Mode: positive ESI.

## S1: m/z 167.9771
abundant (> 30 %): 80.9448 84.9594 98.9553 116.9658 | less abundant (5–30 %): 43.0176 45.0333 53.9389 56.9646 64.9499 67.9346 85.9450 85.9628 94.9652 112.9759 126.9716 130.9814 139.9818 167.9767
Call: Likely inorganic or metal-containing ion. (p = 0.80). RT 6.5 min. Energy setting: 35.

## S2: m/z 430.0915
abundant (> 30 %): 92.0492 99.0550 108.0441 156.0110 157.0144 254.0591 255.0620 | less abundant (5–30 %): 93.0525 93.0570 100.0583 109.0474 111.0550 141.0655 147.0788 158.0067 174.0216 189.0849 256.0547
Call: Composition C16H20N3O9S+; not identified further. (p = 0.98). RT 6.6 min. Energy setting: 35.
Annotated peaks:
m/z 92.0492 C6H6N+
m/z 99.0550 C4H7N2O+
m/z 108.0441 C6H6NO+
m/z 111.0550 C5H7N2O+
m/z 141.0655 C6H9N2O2+
m/z 156.0110 C6H6NO2S+
m/z 174.0216 C6H8NO3S+
m/z 254.0591 C10H12N3O3S+ (loss of C6H8O6)

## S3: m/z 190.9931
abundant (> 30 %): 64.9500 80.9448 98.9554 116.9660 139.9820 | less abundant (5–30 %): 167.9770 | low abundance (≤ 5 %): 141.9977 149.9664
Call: Likely inorganic or metal-containing ion. (p = 0.80). RT 6.6 min. Energy setting: 35.

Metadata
Organism: Homo sapiens
Mass spectrometer: Thermo Orbitrap Fusion Lumos Tribrid
Method: reversed-phase positive
Time: day 28 after CAR T infusion
Treatment: CD19 CAR T cell therapy
Material: bone marrow serum
Clinical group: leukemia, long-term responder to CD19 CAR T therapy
Sample metadata: sample source: Bone marrow serum
Title: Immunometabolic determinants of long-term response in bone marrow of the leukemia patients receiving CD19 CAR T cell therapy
